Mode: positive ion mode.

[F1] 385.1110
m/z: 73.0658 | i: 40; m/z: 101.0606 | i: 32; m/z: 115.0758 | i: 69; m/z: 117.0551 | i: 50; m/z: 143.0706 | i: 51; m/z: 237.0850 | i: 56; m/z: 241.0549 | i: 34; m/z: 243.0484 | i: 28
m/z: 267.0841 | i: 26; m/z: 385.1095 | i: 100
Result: Tentative formulas, best first: C11H22N4O9P+ (score 0.10, explains 88%). Small ions: 117.0551 C5H9O3+, 101.0606 C5H9O2+, 73.0658 C4H9O+. Eluted at 234 s.

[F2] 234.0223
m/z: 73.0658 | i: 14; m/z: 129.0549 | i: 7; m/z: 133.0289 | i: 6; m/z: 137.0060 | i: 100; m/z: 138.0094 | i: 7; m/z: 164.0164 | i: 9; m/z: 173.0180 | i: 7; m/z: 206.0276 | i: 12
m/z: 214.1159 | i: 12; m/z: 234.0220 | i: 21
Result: Tentative formulas, best first: C11H8NO3S+ (score 0.32, explains 44%). Losses from the precursor: CO to 206.0276. Eluted at 235 s.

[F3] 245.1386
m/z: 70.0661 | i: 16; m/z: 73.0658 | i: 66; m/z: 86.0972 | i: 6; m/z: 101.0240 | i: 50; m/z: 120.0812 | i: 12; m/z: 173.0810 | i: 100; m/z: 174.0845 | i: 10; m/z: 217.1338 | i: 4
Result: Small ions: 120.0812 C8H10N+, 101.0240 C4H5O3+, 86.0972 C5H12N+, 73.0658 C4H9O+, 70.0661 C4H8N+. Eluted at 235 s.

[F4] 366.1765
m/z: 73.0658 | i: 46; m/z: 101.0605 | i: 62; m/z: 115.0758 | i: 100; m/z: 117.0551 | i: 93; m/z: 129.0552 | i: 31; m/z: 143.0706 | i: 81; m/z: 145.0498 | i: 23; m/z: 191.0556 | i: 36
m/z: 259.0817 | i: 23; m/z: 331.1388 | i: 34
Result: Tentative formulas, best first: C15H28NO9+ (score 0.51, explains 85%). Under C15H28NO9+: assigned ions: 331.1388 C15H23O8+, 191.0556 C7H11O6+, 145.0498 C6H9O4+, 129.0552 C6H9O3+, 117.0551 C5H9O3+, 115.0758 C6H11O2+, 101.0605 C5H9O2+, 73.0658 C4H9O+. Eluted at 235 s.

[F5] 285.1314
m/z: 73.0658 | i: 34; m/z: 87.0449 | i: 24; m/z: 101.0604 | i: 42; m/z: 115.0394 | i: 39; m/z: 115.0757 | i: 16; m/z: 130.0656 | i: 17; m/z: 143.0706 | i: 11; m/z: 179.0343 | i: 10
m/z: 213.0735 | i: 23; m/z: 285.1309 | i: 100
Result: Small ions: 130.0656 C9H8N+, 115.0394 C5H7O3+, 101.0604 C5H9O2+, 87.0449 C4H7O2+, 73.0658 C4H9O+. Eluted at 236 s.

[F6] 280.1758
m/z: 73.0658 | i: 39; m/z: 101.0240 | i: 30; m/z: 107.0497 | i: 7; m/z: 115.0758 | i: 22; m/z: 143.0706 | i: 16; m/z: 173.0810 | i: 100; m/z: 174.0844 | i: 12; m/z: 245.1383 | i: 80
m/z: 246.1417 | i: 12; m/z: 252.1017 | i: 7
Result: Tentative formulas, best first: C12H26NO6+ (score 0.12, explains 60%). Small ions: 73.0658 C4H9O+. Eluted at 237 s.

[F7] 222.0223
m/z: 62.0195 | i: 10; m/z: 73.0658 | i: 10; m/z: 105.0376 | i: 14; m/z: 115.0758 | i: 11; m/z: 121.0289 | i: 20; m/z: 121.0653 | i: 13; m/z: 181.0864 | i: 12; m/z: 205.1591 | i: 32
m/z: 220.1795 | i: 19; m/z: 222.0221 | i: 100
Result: Unknown. Eluted at 237 s.

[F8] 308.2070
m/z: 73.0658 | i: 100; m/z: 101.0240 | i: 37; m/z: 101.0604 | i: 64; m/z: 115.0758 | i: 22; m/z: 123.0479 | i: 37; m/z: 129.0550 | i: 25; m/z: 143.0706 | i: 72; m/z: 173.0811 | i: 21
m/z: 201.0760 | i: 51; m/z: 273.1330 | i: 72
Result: Small ions: 101.0604 C5H9O2+, 101.0240 C4H5O3+, 73.0658 C4H9O+. Eluted at 237 s.

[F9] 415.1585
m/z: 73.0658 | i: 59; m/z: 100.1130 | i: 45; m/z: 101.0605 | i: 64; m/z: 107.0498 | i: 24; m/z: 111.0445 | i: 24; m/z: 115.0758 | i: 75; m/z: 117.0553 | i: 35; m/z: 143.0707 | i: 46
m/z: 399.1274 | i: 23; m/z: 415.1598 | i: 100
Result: Small ions: 117.0553 C5H9O3+, 101.0605 C5H9O2+, 100.1130 C6H14N+, 73.0658 C4H9O+. Eluted at 238 s.

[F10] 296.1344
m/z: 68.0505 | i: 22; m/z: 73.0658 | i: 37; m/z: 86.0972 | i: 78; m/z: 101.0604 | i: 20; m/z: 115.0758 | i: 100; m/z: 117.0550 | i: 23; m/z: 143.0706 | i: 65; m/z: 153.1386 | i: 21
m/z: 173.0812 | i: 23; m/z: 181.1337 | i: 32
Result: Tentative formulas, best first: C11H22NO8+ (score 0.57, explains 82%). Under C11H22NO8+: peaks explained: 173.0812 C8H13O4+, 117.0550 C5H9O3+, 115.0758 C6H11O2+, 101.0604 C5H9O2+, 73.0658 C4H9O+. Eluted at 239 s.

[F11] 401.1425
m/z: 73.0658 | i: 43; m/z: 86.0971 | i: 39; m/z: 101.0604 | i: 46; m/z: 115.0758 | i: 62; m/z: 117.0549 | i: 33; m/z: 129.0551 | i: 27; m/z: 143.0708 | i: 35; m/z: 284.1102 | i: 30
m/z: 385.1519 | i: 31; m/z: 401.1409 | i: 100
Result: Small ions: 117.0549 C5H9O3+, 101.0604 C5H9O2+, 86.0971 C5H12N+, 73.0658 C4H9O+. Eluted at 239 s.

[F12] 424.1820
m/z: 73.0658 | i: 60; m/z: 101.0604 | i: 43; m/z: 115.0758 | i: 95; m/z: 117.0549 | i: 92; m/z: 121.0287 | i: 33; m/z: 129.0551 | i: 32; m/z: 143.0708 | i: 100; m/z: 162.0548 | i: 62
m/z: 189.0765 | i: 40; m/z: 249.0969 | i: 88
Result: Tentative formulas, best first: C17H30NO11+ (score 0.53, explains 96%). Under C17H30NO11+: peaks explained: 249.0969 C10H17O7+, 189.0765 C8H13O5+, 162.0548 C9H8NO2+, 129.0551 C6H9O3+, 121.0287 C7H5O2+, 117.0549 C5H9O3+, 115.0758 C6H11O2+, 101.0604 C5H9O2+, 73.0658 C4H9O+. Eluted at 239 s.

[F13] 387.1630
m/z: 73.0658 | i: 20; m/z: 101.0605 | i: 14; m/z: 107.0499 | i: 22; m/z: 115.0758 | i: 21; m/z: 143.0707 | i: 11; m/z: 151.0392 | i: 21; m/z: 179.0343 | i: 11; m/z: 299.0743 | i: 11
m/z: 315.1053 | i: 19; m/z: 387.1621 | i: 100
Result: Tentative formulas, best first: C16H28NaO9+ (score 0.20, explains 92%). Small ions: 107.0499 C7H7O+, 101.0605 C5H9O2+, 73.0658 C4H9O+. Eluted at 239 s.

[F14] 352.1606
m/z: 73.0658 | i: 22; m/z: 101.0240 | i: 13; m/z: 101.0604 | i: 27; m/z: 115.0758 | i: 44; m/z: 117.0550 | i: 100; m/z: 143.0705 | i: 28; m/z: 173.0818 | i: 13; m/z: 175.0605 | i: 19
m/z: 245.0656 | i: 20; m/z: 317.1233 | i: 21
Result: Tentative formulas, best first: C14H26NO9+ (score 0.75, explains 88%). Under C14H26NO9+: main product ions: 317.1233 C14H21O8+, 175.0605 C7H11O5+, 173.0818 C8H13O4+, 117.0550 C5H9O3+, 115.0758 C6H11O2+, 101.0604 C5H9O2+, 101.0240 C4H5O3+, 73.0658 C4H9O+. Losses from the precursor: H2O + NH3 to 317.1233. Eluted at 240 s.

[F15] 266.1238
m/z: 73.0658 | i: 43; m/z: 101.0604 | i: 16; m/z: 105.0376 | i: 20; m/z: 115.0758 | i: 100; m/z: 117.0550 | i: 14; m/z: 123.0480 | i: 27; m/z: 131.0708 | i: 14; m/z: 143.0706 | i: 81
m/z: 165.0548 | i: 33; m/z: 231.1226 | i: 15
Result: Tentative formulas, best first: C10H20NO7+ (score 0.30, explains 60%). Small ions: 117.0550 C5H9O3+, 73.0658 C4H9O+. Eluted at 240 s.

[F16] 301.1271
m/z: 73.0658 | i: 30 | ann: C4H9O+; m/z: 101.0605 | i: 20 | ann: C5H9O2+; m/z: 115.0370 | i: 51; m/z: 115.0758 | i: 100 | ann: C6H11O2+; m/z: 116.0709 | i: 14; m/z: 173.0812 | i: 19 | ann: C8H13O4+; m/z: 185.0790 | i: 13; m/z: 186.0763 | i: 13
m/z: 195.0632 | i: 16; m/z: 301.1262 | i: 20 | ann: C14H21O7+ (precursor)
Result: Best ion formula, uncertain: C14H21O7+. Confidence 0.53. Eluted at 240 s.

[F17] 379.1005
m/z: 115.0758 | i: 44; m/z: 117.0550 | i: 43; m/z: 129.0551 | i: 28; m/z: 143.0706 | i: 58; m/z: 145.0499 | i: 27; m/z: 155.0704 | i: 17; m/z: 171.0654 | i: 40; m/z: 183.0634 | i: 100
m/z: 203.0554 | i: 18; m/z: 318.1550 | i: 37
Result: Tentative formulas, best first: C16H20NaO9+ (score 0.23, explains 91%). Small ions: 117.0550 C5H9O3+. Eluted at 240 s.

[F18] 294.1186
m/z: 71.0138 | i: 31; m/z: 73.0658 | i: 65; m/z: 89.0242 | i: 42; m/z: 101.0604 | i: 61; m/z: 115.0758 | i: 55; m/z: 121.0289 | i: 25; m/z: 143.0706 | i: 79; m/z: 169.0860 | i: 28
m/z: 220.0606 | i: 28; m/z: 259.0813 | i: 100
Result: Losses from the precursor: H2O + NH3 to 259.0813. Small ions: 101.0604 C5H9O2+, 89.0242 C3H5O3+, 73.0658 C4H9O+, 71.0138 C3H3O2+. Eluted at 240 s.

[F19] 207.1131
m/z: 72.0454 | i: 14 | ann: C3H6NO+; m/z: 86.0609 | i: 8 | ann: C4H8NO+; m/z: 105.0706 | i: 41 | ann: C8H9+; m/z: 107.0497 | i: 19 | ann: C7H7O+; m/z: 114.0554 | i: 94 | ann: C5H8NO2+; m/z: 115.0589 | i: 5; m/z: 120.0812 | i: 6 | ann: C8H10N+; m/z: 130.0656 | i: 11 | ann: C9H8N+
m/z: 148.0759 | i: 100 | ann: C9H10NO+; m/z: 149.0795 | i: 10
Result: [M+H]+ of C11H14N2O2; best candidate, uncertain: N-Acetylkynuramine, CC(=O)NCCC(=O)c1ccccc1N. Confidence 0.62. Eluted at 241 s.
Candidates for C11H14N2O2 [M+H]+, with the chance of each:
N-Acetylkynuramine, CC(=O)NCCC(=O)c1ccccc1N (0.62)
none of these (0.38)

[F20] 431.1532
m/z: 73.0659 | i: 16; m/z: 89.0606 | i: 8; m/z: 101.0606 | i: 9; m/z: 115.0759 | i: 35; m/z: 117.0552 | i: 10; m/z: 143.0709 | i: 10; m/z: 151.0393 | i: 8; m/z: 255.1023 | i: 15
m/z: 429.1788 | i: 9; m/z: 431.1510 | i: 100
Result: Small ions: 117.0552 C5H9O3+, 101.0606 C5H9O2+, 89.0606 C4H9O2+, 73.0659 C4H9O+. Eluted at 241 s.

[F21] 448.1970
m/z: 107.0498 | i: 100 | ann: C7H7O+; m/z: 115.0757 | i: 43 | ann: C6H11O2+; m/z: 123.0443 | i: 26 | ann: C7H7O2+; m/z: 151.0391 | i: 25 | ann: C8H7O3+; m/z: 161.0234 | i: 29 | ann: C9H5O3+; m/z: 197.0812 | i: 28 | ann: C10H13O4+; m/z: 209.0967 | i: 31 | ann: C15H13O+; m/z: 227.1065 | i: 28 | ann: C15H15O2+
m/z: 255.1016 | i: 54 | ann: C16H15O3+; m/z: 380.1490 | i: 53 | ann: C22H22NO5+
Result: Ion C23H30NO8+, likely [M+H]+ of C23H29NO8; structure open. Confidence 0.85. Eluted at 241 s.

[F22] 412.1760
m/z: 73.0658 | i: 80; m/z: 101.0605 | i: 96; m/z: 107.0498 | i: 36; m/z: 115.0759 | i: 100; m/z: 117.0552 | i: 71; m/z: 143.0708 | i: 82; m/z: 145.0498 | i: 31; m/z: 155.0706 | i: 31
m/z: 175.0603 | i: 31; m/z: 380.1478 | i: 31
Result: Tentative formulas, best first: C23H26NO6+ (score 0.73, explains 91%). If right, neutral C23H25NO6, [M+H]+. Under C23H26NO6+: peaks explained: 175.0603 C7H11O5+, 155.0706 C8H11O3+, 145.0498 C6H9O4+, 117.0552 C5H9O3+, 115.0759 C6H11O2+, 107.0498 C7H7O+, 101.0605 C5H9O2+, 73.0658 C4H9O+. Eluted at 241 s.

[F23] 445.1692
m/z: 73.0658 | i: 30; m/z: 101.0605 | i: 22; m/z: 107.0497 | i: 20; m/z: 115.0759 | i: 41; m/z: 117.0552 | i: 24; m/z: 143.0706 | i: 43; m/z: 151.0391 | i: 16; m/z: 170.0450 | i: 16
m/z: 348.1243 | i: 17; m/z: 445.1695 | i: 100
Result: Small ions: 117.0552 C5H9O3+, 101.0605 C5H9O2+, 73.0658 C4H9O+. Eluted at 243 s.

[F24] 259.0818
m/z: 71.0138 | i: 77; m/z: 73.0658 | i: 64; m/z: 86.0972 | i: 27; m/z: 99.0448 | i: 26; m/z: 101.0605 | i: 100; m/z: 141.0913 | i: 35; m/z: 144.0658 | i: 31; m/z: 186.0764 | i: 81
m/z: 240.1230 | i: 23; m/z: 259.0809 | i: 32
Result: Tentative formulas, best first: C12H11N4O3+ (score 0.11, explains 79%). Small ions: 101.0605 C5H9O2+, 99.0448 C5H7O2+, 73.0658 C4H9O+, 71.0138 C3H3O2+. Eluted at 243 s.

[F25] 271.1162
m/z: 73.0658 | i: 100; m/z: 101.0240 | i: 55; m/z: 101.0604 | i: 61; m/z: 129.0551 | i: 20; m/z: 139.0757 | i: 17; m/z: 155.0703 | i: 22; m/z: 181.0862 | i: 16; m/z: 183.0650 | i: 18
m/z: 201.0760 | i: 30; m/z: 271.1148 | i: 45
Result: Tentative formulas, best first: C13H19O6+ (score 0.34, explains 85%). Losses from the precursor: C5H8O4 to 139.0757. Small ions: 101.0604 C5H9O2+, 101.0240 C4H5O3+, 73.0658 C4H9O+. Eluted at 243 s.

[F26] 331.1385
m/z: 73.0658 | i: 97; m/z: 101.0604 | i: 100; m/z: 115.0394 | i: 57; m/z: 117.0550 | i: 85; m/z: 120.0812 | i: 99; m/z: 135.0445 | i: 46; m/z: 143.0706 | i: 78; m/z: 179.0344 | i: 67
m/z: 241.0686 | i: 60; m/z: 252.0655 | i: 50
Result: Small ions: 120.0812 C8H10N+, 117.0550 C5H9O3+, 115.0394 C5H7O3+, 73.0658 C4H9O+. Eluted at 244 s.

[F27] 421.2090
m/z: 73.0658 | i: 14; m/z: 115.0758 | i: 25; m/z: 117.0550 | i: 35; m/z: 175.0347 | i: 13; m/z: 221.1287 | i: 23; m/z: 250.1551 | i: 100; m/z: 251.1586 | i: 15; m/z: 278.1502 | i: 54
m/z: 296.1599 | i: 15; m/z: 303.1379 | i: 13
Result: Small ions: 117.0550 C5H9O3+, 73.0658 C4H9O+. Eluted at 245 s.

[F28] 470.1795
m/z: 73.0658 | i: 21 | ann: C4H9O+; m/z: 101.0605 | i: 19 | ann: C5H9O2+; m/z: 107.0497 | i: 15 | ann: C7H7O+; m/z: 115.0758 | i: 45 | ann: C6H11O2+; m/z: 117.0551 | i: 32 | ann: C5H9O3+; m/z: 129.0553 | i: 9 | ann: C6H9O3+; m/z: 137.0241 | i: 7 | ann: C7H5O3+; m/z: 143.0707 | i: 23
m/z: 145.0505 | i: 9 | ann: C6H9O4+; m/z: 470.1792 | i: 100 | ann: C23H29NNaO8+ (precursor)
Result: Ion C23H29NNaO8+, likely [M+Na]+ of C23H29NO8; structure open. Another ion of the same compound would help confirm this. Confidence 0.75. Eluted at 246 s.

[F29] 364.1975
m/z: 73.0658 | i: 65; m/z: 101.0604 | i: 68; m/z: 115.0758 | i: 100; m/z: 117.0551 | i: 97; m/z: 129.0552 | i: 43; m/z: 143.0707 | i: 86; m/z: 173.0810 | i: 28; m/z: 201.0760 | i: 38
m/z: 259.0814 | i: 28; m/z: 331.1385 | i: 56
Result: Tentative formulas, best first: C16H30NO8+ (score 0.45, explains 82%). Small ions: 117.0551 C5H9O3+, 101.0604 C5H9O2+, 73.0658 C4H9O+. Eluted at 247 s.

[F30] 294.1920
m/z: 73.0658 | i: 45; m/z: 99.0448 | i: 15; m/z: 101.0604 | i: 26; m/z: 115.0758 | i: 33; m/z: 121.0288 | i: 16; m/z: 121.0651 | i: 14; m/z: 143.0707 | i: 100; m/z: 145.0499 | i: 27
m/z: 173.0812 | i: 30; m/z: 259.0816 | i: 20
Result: Tentative formulas, best first: C13H28NO6+ (score 0.34, explains 81%). Small ions: 101.0604 C5H9O2+, 73.0658 C4H9O+. Eluted at 249 s.

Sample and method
Organism or sample type: Fusarium fujikuroi
MS platform: Q Exactive
Treatment: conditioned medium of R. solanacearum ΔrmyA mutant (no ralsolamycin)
Material: culture extract
Medium: high-nitrogen ICI medium (60 mM NH4NO3)
Dataset: Fusarium
Repository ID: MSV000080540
